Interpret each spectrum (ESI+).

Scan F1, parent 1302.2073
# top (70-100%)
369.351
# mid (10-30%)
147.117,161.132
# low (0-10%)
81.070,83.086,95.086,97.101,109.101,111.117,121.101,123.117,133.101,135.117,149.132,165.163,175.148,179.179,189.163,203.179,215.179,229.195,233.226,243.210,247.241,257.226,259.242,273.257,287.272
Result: Tentative composition C90H157O4+. (p = 0.69). RT 17.8 min. Energy setting: 25.
Peak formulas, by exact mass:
369.351 = C27H45+
259.242 = C19H31+
243.210 = C18H27+
233.226 = C17H29+
215.179 = C16H23+
189.163 = C14H21+
175.148 = C13H19+
161.132 = C12H17+
149.132 = C11H17+
147.117 = C11H15+
135.117 = C10H15+
109.101 = C8H13+
95.086 = C7H11+
81.070 = C6H9+

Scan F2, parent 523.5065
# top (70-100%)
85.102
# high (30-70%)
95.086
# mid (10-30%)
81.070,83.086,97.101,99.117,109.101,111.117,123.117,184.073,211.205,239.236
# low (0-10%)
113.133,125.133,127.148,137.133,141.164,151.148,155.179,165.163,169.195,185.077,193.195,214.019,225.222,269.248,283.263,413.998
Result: Tentative composition C34H67O3+. (p = 0.77). RT 17.8 min. Energy setting: 25.
Peak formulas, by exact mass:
239.236 = C16H31O+
211.205 = C14H27O+
137.133 = C10H17+
123.117 = C9H15+
113.133 = C8H17+
111.117 = C8H15+
109.101 = C8H13+
99.117 = C7H15+
97.101 = C7H13+
95.086 = C7H11+
85.102 = C6H13+
83.086 = C6H11+
81.070 = C6H9+

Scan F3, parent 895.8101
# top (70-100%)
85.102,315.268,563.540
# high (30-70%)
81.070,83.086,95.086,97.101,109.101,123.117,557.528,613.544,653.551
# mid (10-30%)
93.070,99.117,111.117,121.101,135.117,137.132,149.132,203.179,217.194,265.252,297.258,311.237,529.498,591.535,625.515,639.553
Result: Tentative composition C59H107O5+. This ion alone may not settle the call. (p = 0.54). RT 17.8 min. Energy setting: 25.
Peak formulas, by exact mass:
653.551 = C43H73O4+
591.535 = C38H71O4+
563.540 = C37H71O3+
557.528 = C38H69O2+
529.498 = C36H65O2+
315.268 = C22H35O+
311.237 = C22H31O+
297.258 = C22H33+
265.252 = C18H33O+
203.179 = C15H23+
149.132 = C11H17+
137.132 = C10H17+
135.117 = C10H15+
123.117 = C9H15+
121.101 = C9H13+
111.117 = C8H15+
109.101 = C8H13+
99.117 = C7H15+
97.101 = C7H13+
95.086 = C7H11+
93.070 = C7H9+
85.102 = C6H13+
83.086 = C6H11+
81.070 = C6H9+

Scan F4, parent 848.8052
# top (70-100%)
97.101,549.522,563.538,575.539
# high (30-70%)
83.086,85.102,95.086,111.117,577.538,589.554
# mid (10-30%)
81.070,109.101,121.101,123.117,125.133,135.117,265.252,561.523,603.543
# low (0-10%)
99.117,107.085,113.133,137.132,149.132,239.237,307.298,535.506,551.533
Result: Tentative composition C54H106NO5+. RT 17.8 min. Energy setting: 25.
Peak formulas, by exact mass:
589.554 = C39H73O3+
575.539 = C38H71O3+
561.523 = C37H69O3+
239.237 = C16H31O+
149.132 = C11H17+
137.132 = C10H17+
135.117 = C10H15+
125.133 = C9H17+
123.117 = C9H15+
121.101 = C9H13+
113.133 = C8H17+
111.117 = C8H15+
109.101 = C8H13+
107.085 = C8H11+
99.117 = C7H15+
97.101 = C7H13+
95.086 = C7H11+
85.102 = C6H13+
83.086 = C6H11+
81.070 = C6H9+

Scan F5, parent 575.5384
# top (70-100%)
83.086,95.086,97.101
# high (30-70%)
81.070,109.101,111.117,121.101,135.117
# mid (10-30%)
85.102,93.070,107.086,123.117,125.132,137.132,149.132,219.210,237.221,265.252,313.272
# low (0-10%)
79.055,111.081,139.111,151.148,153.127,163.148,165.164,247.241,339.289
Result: Tentative composition C38H71O3+. (p = 0.52) The spectrum may be mixed. RT 17.8 min. Energy setting: 25.
Peak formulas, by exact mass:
339.289 = C21H39O3+
265.252 = C18H33O+
247.241 = C18H31+
237.221 = C16H29O+
219.210 = C16H27+
165.164 = C12H21+
163.148 = C12H19+
153.127 = C10H17O+
151.148 = C11H19+
149.132 = C11H17+
139.111 = C9H15O+
137.132 = C10H17+
135.117 = C10H15+
125.132 = C9H17+
123.117 = C9H15+
121.101 = C9H13+
111.117 = C8H15+
111.081 = C7H11O+
109.101 = C8H13+
107.086 = C8H11+
97.101 = C7H13+
95.086 = C7H11+
93.070 = C7H9+
85.102 = C6H13+
83.086 = C6H11+
81.070 = C6H9+
79.055 = C6H7+

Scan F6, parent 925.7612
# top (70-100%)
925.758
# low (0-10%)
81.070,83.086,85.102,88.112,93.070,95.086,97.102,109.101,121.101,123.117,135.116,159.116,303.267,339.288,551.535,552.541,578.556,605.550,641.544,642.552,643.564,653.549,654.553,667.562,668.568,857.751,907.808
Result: The ion is C57H106KO6+. Likely class: Glycerolipids. This ion alone may not settle the call. (p = 0.93). RT 17.8 min. Energy setting: 25.
Peak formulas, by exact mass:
925.758 = C57H106KO6+ precursor
653.549 = C38H78KO5+
605.550 = C39H73O4+
159.116 = C12H15+
135.116 = C10H15+
123.117 = C9H15+
121.101 = C9H13+
109.101 = C8H13+
97.102 = C7H13+
95.086 = C7H11+
93.070 = C7H9+
85.102 = C6H13+
83.086 = C6H11+
81.070 = C6H9+

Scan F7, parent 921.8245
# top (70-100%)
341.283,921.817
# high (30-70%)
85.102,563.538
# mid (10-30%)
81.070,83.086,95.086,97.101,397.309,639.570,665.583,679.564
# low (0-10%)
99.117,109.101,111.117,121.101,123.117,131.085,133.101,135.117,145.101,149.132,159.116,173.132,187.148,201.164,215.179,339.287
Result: By mass alone: 173.132 C13H17+, 159.116 C12H15+, 149.132 C11H17+, 135.117 C10H15+, 133.101 C10H13+, 131.085 C10H11+, 123.117 C9H15+, 121.101 C9H13+, 111.117 C8H15+, 109.101 C8H13+, 99.117 C7H15+, 97.101 C7H13+, 95.086 C7H11+, 85.102 C6H13+, 83.086 C6H11+, 81.070 C6H9+. RT 17.8 min. Energy setting: 25.

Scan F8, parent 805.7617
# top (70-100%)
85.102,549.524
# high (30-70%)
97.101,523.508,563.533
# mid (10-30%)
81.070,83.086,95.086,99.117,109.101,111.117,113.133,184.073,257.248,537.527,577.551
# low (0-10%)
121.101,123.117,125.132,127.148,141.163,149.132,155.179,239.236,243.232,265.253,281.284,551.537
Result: Tentative composition C52H101O5+. RT 17.9 min. Energy setting: 25.
Peak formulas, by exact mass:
549.524 = C36H69O3+
523.508 = C34H67O3+
281.284 = C19H37O+
257.248 = C16H33O2+
243.232 = C15H31O2+
184.073 = C9H12O4+•
155.179 = C11H23+
149.132 = C11H17+
141.163 = C10H21+
127.148 = C9H19+
125.132 = C9H17+
123.117 = C9H15+
121.101 = C9H13+
113.133 = C8H17+
111.117 = C8H15+
109.101 = C8H13+
99.117 = C7H15+
97.101 = C7H13+
95.086 = C7H11+
85.102 = C6H13+
83.086 = C6H11+
81.070 = C6H9+

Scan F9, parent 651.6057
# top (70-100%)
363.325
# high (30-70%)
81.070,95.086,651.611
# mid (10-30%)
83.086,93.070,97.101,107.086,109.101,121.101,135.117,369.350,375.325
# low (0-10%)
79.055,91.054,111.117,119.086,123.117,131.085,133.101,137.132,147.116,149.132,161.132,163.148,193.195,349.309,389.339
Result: The ion is C45H79O2+. Likely class: Steroids and steroid derivatives. (p = 0.98). RT 17.8 min. Energy setting: 25.
Peak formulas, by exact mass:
651.611 = C45H79O2+ precursor
375.325 = C25H43O2+
193.195 = C14H25+
163.148 = C12H19+
161.132 = C12H17+
149.132 = C11H17+
147.116 = C11H15+
137.132 = C10H17+
135.117 = C10H15+
133.101 = C10H13+
131.085 = C10H11+
123.117 = C9H15+
121.101 = C9H13+
119.086 = C9H11+
111.117 = C8H15+
109.101 = C8H13+
107.086 = C8H11+
97.101 = C7H13+
95.086 = C7H11+
93.070 = C7H9+
91.054 = C7H7+
83.086 = C6H11+
81.070 = C6H9+
79.055 = C6H7+

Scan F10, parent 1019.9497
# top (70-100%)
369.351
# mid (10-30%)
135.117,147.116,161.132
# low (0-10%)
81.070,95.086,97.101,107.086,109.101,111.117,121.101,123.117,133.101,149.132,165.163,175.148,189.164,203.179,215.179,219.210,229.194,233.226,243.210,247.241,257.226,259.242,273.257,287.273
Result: By mass alone: 161.132 C12H17+, 149.132 C11H17+, 147.116 C11H15+, 135.117 C10H15+, 121.101 C9H13+, 109.101 C8H13+, 95.086 C7H11+, 81.070 C6H9+. RT 17.8 min. Energy setting: 25.

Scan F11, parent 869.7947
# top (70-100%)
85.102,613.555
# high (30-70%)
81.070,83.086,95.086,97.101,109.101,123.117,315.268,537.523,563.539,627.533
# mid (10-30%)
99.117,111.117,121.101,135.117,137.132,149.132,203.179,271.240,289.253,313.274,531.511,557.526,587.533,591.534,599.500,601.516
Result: Tentative composition C57H105O5+. This ion alone may not settle the call. (p = 0.55). RT 17.8 min. Energy setting: 25.
Peak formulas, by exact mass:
613.555 = C41H73O3+
591.534 = C38H71O4+
563.539 = C37H71O3+
537.523 = C35H69O3+
315.268 = C22H35O+
313.274 = C19H37O3+
289.253 = C20H33O+
203.179 = C15H23+
149.132 = C11H17+
137.132 = C10H17+
135.117 = C10H15+
123.117 = C9H15+
121.101 = C9H13+
111.117 = C8H15+
109.101 = C8H13+
99.117 = C7H15+
97.101 = C7H13+
95.086 = C7H11+
85.102 = C6H13+
83.086 = C6H11+
81.070 = C6H9+

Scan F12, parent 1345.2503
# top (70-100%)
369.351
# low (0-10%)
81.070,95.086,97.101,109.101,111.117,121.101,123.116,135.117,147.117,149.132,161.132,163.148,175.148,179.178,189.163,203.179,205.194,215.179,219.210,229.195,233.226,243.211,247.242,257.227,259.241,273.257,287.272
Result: By mass alone: 161.132 C12H17+, 147.117 C11H15+, 135.117 C10H15+. RT 17.8 min. Energy setting: 25.

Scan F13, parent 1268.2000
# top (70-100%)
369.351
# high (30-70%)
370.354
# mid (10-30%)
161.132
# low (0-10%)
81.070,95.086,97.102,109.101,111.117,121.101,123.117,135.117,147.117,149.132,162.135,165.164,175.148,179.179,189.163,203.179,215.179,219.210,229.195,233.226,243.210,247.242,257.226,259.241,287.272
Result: By mass alone: 161.132 C12H17+, 147.117 C11H15+, 135.117 C10H15+. RT 17.8 min. Energy setting: 25.

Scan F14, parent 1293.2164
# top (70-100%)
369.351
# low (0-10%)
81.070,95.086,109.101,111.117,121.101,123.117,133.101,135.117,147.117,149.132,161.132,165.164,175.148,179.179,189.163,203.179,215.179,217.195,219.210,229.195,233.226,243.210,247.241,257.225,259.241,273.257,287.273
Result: By mass alone: 161.132 C12H17+, 147.117 C11H15+, 135.117 C10H15+. RT 17.8 min. Energy setting: 25.

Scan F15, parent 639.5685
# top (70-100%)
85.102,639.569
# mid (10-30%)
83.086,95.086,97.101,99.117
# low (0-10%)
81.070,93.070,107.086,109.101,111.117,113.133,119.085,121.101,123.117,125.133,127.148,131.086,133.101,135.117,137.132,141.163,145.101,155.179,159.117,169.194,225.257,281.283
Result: Formula candidates: C43H75O3+, score 0.59. Top candidate: [M+H]+ of C43H74O3. Assuming C43H75O3+: assigned ions: 127.148 C9H19+, 121.101 C9H13+, 113.133 C8H17+, 111.117 C8H15+, 109.101 C8H13+, 99.117 C7H15+, 97.101 C7H13+, 95.086 C7H11+, 85.102 C6H13+, 83.086 C6H11+, 81.070 C6H9+. RT 17.8 min. Energy setting: 25.

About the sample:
Source: Homo sapiens
MS platform: ABI Sciex 6600 TripleTOF
Material: Cultured cells
Genotype: circLARP2 knockout
Strain: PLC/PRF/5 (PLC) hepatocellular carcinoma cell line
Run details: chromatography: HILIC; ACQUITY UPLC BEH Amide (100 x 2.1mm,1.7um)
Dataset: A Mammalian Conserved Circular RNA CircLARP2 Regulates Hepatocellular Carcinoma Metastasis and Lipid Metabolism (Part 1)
